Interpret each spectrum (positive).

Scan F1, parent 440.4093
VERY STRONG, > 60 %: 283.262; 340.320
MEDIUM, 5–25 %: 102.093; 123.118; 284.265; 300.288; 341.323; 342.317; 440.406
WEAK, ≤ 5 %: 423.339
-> Ion C27H54NO3+, likely [M+H]+ of C27H53NO3; structure open. This scan alone may not settle the call. (p = 0.91). Elutes at 6.7 min.
Ranked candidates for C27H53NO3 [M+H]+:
  CCCCCCCCCCCCCCCC(=O)OCCN1C(C)(C)CC(O)CC1(C)C (in silico), p=0.18
  something else, p=0.82
Peak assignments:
  123.118 C9H15+
  283.262 C18H35O2+
  340.320 C21H42NO2+
  342.317 C24H40N+
  440.406 C27H54NO3+ precursor

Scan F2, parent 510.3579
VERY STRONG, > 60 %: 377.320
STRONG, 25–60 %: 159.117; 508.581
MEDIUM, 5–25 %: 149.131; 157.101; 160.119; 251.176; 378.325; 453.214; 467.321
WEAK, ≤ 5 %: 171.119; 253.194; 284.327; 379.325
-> Tentative composition C32H48NO4+. This scan alone may not settle the call. (p = 0.80). Elutes at 6.8 min.
Peak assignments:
  157.101 C12H13+
  159.117 C12H15+
  253.194 C19H25+
  377.320 C28H41+

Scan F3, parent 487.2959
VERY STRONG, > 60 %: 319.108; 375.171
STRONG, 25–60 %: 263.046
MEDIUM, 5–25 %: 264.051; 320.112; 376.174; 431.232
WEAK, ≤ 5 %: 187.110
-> Ion C29H44O4P+, likely [M+H]+ of C29H43O4P; structure open. This scan alone may not settle the call. (p = 0.77). Elutes at 6.8 min.
Ranked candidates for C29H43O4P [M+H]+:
  CC(C)(C)c1cc2c(c(C(C)(C)C)c1)OP(=O)(O)Oc1c(cc(C(C)(C)C)cc1C(C)(C)C)C2, p=0.17
  something else, p=0.83
Peak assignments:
  263.046 C13H12O4P+
  375.171 C21H28O4P+

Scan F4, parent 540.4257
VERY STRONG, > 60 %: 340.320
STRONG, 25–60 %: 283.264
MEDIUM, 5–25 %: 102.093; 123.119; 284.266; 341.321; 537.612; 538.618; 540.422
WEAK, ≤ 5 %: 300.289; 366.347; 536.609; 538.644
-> Tentative composition C31H58NO6+. This scan alone may not settle the call. (p = 0.82). Elutes at 6.8 min.
Peak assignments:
  283.264 C18H35O2+
  300.289 C18H38NO2+
  340.320 C21H42NO2+
  540.422 C31H58NO6+ precursor

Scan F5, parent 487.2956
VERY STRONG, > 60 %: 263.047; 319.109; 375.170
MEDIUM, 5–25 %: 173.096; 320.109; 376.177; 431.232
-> Ion C29H44O4P+, likely [M+H]+ of C29H43O4P; structure open. This scan alone may not settle the call. (p = 0.77). Elutes at 6.8 min.
Ranked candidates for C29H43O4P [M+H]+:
  CC(C)(C)c1cc2c(c(C(C)(C)C)c1)OP(=O)(O)Oc1c(cc(C(C)(C)C)cc1C(C)(C)C)C2, p=0.17
  something else, p=0.83
Peak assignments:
  173.096 C12H13O+
  263.047 C13H12O4P+
  319.109 C17H20O4P+

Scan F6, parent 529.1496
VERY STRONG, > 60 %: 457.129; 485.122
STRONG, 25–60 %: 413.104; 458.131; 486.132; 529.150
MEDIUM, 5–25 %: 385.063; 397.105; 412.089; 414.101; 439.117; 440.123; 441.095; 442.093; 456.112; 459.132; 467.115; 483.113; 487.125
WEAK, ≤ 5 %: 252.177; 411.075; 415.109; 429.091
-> Ion C30H25O9+, likely [M+H]+ of C30H24O9; structure open. This scan alone may not settle the call. (p = 0.78). Elutes at 6.9 min.
Ranked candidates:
  Chrysoaphin-sl-1, CC1OC(C)C2OC3=CC(=O)c4c(O)c5c6c7c8c9c(c(O)c1c2c9c3c47)C(=O)CC8(O)OC6C(C)OC5C as [M+H]+, p=0.19
  xanthoaphin, CC1OC(C)C2OC3(O)CC(=O)c4c(O)c5c6c7c8c9c(c(O)c1c2c9c3c47)C(=O)CC8(O)OC6C(C)OC5C as [M+H-H2O]+, p=0.09
  something else, p=0.72
Peak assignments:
  413.104 C25H17O6+
  439.117 C27H19O6+
  441.095 C26H17O7+
  457.129 C27H21O7+
  467.115 C28H19O7+
  485.122 C28H21O8+
  486.132 C28H22O8+•
  529.150 C30H25O9+ precursor

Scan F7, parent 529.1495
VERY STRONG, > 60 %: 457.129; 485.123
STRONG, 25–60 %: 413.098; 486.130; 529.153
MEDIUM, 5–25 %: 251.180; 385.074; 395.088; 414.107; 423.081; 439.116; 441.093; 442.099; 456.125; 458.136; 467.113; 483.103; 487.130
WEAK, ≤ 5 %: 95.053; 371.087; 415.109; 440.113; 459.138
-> Ion C30H25O9+, likely [M+H]+ of C30H24O9; structure open. This scan alone may not settle the call. (p = 0.75). Elutes at 6.9 min.
Ranked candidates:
  Chrysoaphin-sl-1, CC1OC(C)C2OC3=CC(=O)c4c(O)c5c6c7c8c9c(c(O)c1c2c9c3c47)C(=O)CC8(O)OC6C(C)OC5C as [M+H]+, p=0.19
  xanthoaphin, CC1OC(C)C2OC3(O)CC(=O)c4c(O)c5c6c7c8c9c(c(O)c1c2c9c3c47)C(=O)CC8(O)OC6C(C)OC5C as [M+H-H2O]+, p=0.09
  something else, p=0.72
Peak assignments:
  439.116 C27H19O6+
  457.129 C27H21O7+
  458.136 C27H22O7+•
  467.113 C28H19O7+
  485.123 C28H21O8+
  529.153 C30H25O9+ precursor

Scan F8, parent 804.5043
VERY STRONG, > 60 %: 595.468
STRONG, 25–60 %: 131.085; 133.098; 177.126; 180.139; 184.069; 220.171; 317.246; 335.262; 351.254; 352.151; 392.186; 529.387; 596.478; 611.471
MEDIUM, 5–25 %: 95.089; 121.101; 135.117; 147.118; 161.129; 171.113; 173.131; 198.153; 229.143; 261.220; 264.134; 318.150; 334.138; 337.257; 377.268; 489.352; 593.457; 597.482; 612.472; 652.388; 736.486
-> Low-mass fragments fit 147.118 C11H15+, 135.117 C10H15+, 121.101 C9H13+. No confident formula. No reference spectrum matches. Elutes at 6.9 min.

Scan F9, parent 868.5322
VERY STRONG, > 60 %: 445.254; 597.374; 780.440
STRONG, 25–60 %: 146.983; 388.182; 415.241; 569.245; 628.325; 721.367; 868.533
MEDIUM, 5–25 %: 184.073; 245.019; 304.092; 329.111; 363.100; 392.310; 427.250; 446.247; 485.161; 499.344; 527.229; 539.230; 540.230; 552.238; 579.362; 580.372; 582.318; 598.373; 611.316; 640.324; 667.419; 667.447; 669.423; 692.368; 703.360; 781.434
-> Tentative composition C44H80NNaO12P+. This ion alone may not settle the call. (p = 0.65). Elutes at 7.0 min.
Peak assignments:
  146.983 C2H5NaO4P+
  184.073 C9H12O4+•
  245.019 C7H11NaO6P+
  304.092 C10H20NNaO6P+
  427.250 C26H35O5+
  445.254 C33H33O+
  499.344 C31H47O5+
  611.316 C26H53NaO12P+
  640.324 C30H52NNaO10P+
  780.440 C39H68NNaO11P+
  868.533 C44H80NNaO12P+ precursor

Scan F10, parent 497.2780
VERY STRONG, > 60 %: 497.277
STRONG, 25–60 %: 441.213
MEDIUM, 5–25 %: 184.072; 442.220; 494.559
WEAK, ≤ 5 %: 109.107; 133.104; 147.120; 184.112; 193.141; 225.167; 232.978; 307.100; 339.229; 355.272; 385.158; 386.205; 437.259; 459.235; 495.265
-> Ion formula C28H43NaO4P+; adduct and structure open. This ion alone may not settle the call. Elutes at 7.1 min.

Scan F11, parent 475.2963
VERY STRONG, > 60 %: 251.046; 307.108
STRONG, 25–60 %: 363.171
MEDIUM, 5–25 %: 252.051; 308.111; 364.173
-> Ion C28H44O4P+, likely [M+H]+ of C28H43O4P; structure open. Class: Organic phosphoric acids and derivatives. (p = 0.89). Elutes at 7.1 min.
Ranked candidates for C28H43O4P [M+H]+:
  bis(2,4-ditert-butylphenyl) hydrogen phosphate, CC(C)(C)c1ccc(OP(=O)(O)Oc2ccc(C(C)(C)C)cc2C(C)(C)C)c(C(C)(C)C)c1, p=0.30
  bis(2,6-ditert-butylphenyl) hydrogen phosphate, CC(C)(C)c1cccc(C(C)(C)C)c1OP(=O)(O)Oc1c(C(C)(C)C)cccc1C(C)(C)C, p=0.07
  CC(C)(C)CC(C)(C)c1ccc(OP(=O)(O)Oc2ccc(C(C)(C)CC(C)(C)C)cc2)cc1, p=0.04
  bis(3,5-ditert-butylphenyl) hydrogen phosphate, CC(C)(C)c1cc(OP(=O)(O)Oc2cc(C(C)(C)C)cc(C(C)(C)C)c2)cc(C(C)(C)C)c1, p=0.03
  something else, p=0.56
Peak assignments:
  251.046 C12H12O4P+
  307.108 C16H20O4P+
  363.171 C20H28O4P+

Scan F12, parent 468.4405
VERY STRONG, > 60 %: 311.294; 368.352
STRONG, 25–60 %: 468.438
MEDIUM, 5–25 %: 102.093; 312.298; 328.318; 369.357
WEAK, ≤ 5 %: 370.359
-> Tentative composition C29H58NO3+. The call may need more than this one scan. (p = 0.69). Elutes at 7.3 min.
Peak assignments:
  311.294 C20H39O2+
  368.352 C23H46NO2+
  468.438 C29H58NO3+ precursor

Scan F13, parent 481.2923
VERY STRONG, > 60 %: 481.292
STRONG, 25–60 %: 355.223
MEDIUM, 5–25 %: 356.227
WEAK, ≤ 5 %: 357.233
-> Ion C28H42NaO5+, likely [M+Na]+ of C28H42O5; structure open. (p = 0.83). Elutes at 7.3 min.
Ranked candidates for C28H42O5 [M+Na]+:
  Chaxine B, CC(C)C(C)C=CC(C)C1CCC2C(=CC(=O)OC3(C)CCC(O)CC3=O)C(=O)CCC21C, p=0.30
  CC(C)C(C)C=CC(C)C1CCC2C(=CC(=O)OC3CCC(C)(O)C(=O)C3)C(=O)CCC21C, p=0.05
  something else, p=0.65
Peak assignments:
  355.223 C21H32NaO3+
  481.292 C28H42NaO5+ precursor

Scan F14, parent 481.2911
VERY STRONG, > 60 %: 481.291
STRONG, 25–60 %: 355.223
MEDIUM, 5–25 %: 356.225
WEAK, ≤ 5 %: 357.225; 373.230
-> Tentative composition C28H42NaO5+. This scan alone may not settle the call. Elutes at 7.3 min.

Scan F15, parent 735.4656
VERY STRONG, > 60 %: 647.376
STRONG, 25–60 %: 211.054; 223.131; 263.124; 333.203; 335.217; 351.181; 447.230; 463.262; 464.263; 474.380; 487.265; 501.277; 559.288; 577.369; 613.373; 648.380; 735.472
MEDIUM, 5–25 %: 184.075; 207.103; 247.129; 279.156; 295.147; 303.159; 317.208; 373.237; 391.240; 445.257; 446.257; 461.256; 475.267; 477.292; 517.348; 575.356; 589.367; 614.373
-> Tentative composition C39H68NaO11+. (p = 0.51). Elutes at 7.3 min.
Peak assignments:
  207.103 C12H15O3+
  223.131 C11H20NaO3+
  279.156 C14H24NaO4+
  317.208 C18H30NaO3+
  333.203 C18H30NaO4+
  351.181 C19H27O6+
  445.257 C24H38NaO6+
  475.267 C25H40NaO7+
  487.265 C26H40NaO7+
  517.348 C29H50NaO6+
  575.356 C31H52NaO8+
  647.376 C34H56NaO10+
  735.472 C39H68NaO11+ precursor

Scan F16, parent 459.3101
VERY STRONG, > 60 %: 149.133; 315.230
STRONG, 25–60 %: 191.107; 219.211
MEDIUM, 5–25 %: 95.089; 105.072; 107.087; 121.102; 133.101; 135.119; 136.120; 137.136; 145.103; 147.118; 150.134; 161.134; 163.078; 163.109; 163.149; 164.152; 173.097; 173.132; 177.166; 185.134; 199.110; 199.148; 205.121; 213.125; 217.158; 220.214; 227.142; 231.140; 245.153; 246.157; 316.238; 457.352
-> Ion C28H43O5+, likely [M+H]+ of C28H42O5; structure open. (p = 0.83). Elutes at 7.3 min.
Ranked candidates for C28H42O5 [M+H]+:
  Chaxine B, CC(C)C(C)C=CC(C)C1CCC2C(=CC(=O)OC3(C)CCC(O)CC3=O)C(=O)CCC21C, p=0.19
  something else, p=0.81
Peak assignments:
  107.087 C8H11+
  121.102 C9H13+
  133.101 C10H13+
  147.118 C11H15+
  149.133 C11H17+
  161.134 C12H17+
  173.097 C12H13O+
  173.132 C13H17+
  191.107 C12H15O2+
  199.148 C15H19+
  219.211 C16H27+
  245.153 C16H21O2+

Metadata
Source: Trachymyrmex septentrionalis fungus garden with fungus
Acquired on: maXis
Extract: dichloromethane-methanol 2:1
Strain: JKS1884
Material: fungus garden
Method: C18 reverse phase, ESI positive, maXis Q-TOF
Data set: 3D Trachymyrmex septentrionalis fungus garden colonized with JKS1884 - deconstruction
